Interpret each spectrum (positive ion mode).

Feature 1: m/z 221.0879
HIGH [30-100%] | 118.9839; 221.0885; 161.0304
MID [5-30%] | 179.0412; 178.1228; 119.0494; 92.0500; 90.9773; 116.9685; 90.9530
Neutral losses: C3H6 to 179.0412. By mass alone: 92.0500 C6H6N+. Elutes at 1295 s.

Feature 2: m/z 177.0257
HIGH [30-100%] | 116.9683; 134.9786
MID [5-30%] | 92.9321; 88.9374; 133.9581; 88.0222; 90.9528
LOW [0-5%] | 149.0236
Likely inorganic or metal-containing ion. (p = 0.80). Elutes at 1294 s.

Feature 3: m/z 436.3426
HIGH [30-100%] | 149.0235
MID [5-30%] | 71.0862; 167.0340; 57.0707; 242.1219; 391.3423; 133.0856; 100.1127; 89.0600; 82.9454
Ion C26H46NO4+, likely [M+NH4]+ of C26H42O4; structure open. Class: Benzene and substituted derivatives. (p = 0.89). Elutes at 1278 s.
Fragment ions: 167.0340 C8H7O4+ | 149.0235 C8H5O3+ | 71.0862 C5H11+ | 57.0707 C4H9+
Candidates for C26H42O4 [M+NH4]+, with the chance of each: Dinonyl phthalate, CCCCCCCCCOC(=O)c1ccccc1C(=O)OCCCCCCCCC, p=0.11 | Octyl decyl phthalate, CCCCCCCCCCOC(=O)c1ccccc1C(=O)OCCCCCCCC, p=0.05 | 1-O-heptyl 2-O-undecyl benzene-1,2-dicarboxylate, CCCCCCCCCCCOC(=O)c1ccccc1C(=O)OCCCCCCC, p=0.04 | bis(2-ethylheptyl) benzene-1,2-dicarboxylate, CCCCCC(CC)COC(=O)c1ccccc1C(=O)OCC(CC)CCCCC, p=0.03 | other, p=0.77

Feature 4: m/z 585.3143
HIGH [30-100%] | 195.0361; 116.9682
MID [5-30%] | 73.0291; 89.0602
By mass alone: 89.0602 C4H9O2+, 73.0291 C3H5O2+. Elutes at 1280 s.

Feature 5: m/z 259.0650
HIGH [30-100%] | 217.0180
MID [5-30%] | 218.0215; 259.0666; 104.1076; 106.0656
Tentative formulas, best first: C12H11N4OS+ 0.52. The first would be C12H10N4OS as [M+H]+. If C12H11N4OS+: main product ions: 217.0180 C9H5N4OS+, 106.0656 C7H8N+. Neutral losses: C3H6 to 217.0180. Elutes at 1291 s.

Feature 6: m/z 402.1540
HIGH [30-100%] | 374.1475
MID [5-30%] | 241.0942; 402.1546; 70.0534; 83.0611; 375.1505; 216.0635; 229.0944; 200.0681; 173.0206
By mass alone: 83.0611 C4H7N2+. Elutes at 1278 s.

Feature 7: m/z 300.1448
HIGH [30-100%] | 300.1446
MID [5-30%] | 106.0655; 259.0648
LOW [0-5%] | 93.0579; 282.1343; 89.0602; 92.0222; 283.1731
Neutral losses: H2O to 282.1343. By mass alone: 106.0655 C7H8N+, 89.0602 C4H9O2+. Elutes at 1278 s.

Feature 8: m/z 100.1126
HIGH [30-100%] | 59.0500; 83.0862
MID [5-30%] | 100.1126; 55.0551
Neutral losses: NH3 to 83.0862, C2H7N to 55.0551. By mass alone: 83.0862 C6H11+. Elutes at 1276 s.

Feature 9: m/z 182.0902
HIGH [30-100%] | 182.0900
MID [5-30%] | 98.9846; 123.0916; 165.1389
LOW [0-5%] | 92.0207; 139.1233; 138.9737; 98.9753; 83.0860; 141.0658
The ion is C6H13N3NaO2+. Another ion of the same compound would help confirm this. Elutes at 1284 s.

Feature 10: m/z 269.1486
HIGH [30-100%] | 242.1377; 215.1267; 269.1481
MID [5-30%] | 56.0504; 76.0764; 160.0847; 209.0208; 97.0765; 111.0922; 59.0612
Neutral losses: HCN to 242.1377. By mass alone: 111.0922 C6H11N2+, 97.0765 C5H9N2+, 76.0764 C3H10NO+. Elutes at 1288 s.

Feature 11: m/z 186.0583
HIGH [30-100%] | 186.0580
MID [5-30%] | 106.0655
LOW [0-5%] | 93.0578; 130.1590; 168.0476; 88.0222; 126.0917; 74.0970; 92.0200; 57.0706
Ion formula probably C8H12NO2S+. (p = 0.62). Elutes at 1273 s.
Fragment ions: 186.0580 C8H12NO2S+ (precursor) | 168.0476 C8H10NOS+ loss of H2O | 126.0917 C7H12NO+ loss of COS | 106.0655 C7H8N+ loss of CH4O2S | 93.0578 C6H7N+• | 88.0222 C3H6NS+ loss of C5H6O2 | 57.0706 C4H9+ loss of C4H3NO2S

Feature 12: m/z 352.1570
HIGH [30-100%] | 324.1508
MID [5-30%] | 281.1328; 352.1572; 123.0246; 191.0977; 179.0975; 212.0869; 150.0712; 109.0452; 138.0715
No annotation. Elutes at 1284 s.

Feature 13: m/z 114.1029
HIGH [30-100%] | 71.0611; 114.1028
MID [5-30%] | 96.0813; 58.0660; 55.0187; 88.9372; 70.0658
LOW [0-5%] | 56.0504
Ion C5H12N3+, likely [M+H]+ of C5H11N3; structure open. (p = 0.73). Elutes at 1280 s.
Fragment ions: 114.1028 C5H12N3+ (precursor) | 71.0611 C3H7N2+ loss of C2H5N | 70.0658 C4H8N+ loss of CH4N2 | 58.0660 C3H8N+ loss of C2H4N2 | 56.0504 C3H6N+ loss of C2H6N2

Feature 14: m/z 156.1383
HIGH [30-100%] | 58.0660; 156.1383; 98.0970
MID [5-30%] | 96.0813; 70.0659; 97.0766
Tentatively Triacetonamine, CC1(C)CC(=O)CC(C)(C)N1 (C9H17NO, [M+H]+). (p = 0.66). Elutes at 1282 s.
Fragment ions: 156.1383 C9H18NO+ (precursor) | 98.0970 C6H12N+ loss of C3H6O | 96.0813 C6H10N+ loss of C3H8O | 70.0659 C4H8N+ loss of C5H10O | 58.0660 C3H8N+ loss of C6H10O
Candidates for C9H17NO [M+H]+, with the chance of each: Triacetonamine, CC1(C)CC(=O)CC(C)(C)N1, p=0.66 | other, p=0.34

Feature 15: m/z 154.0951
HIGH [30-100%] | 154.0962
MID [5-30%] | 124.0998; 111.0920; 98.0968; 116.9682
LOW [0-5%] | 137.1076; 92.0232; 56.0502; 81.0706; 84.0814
The ion is C5H13N3NaO+. Another ion of the same compound would help confirm this. Elutes at 1286 s.

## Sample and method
MS platform: Q-Exactive MS
Study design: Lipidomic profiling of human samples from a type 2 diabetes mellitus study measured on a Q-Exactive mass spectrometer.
Sample: run type: pooled QC
Dataset: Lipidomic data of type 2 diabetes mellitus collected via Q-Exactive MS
Keywords: metabolomics
